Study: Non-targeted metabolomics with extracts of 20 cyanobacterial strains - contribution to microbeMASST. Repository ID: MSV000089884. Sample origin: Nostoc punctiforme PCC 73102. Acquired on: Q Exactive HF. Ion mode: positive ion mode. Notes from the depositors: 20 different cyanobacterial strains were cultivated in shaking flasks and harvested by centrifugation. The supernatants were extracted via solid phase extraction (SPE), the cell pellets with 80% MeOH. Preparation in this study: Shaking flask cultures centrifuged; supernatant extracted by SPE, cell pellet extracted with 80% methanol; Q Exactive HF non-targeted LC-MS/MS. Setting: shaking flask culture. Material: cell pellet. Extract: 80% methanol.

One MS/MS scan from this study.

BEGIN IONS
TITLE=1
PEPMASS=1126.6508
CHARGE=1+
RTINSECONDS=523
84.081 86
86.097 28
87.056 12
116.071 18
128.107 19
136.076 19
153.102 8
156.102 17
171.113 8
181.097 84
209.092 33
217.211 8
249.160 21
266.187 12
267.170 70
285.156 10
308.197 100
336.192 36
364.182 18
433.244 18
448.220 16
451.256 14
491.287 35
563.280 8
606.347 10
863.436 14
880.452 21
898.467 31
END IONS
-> Low-mass fragments fit 156.102 C8H14NO2+, 153.102 C8H13N2O+, 136.076 C8H10NO+, 128.107 C7H14NO+, 116.071 C5H10NO2+, 87.056 C3H7N2O+, 86.097 C5H12N+, 84.081 C5H10N+.
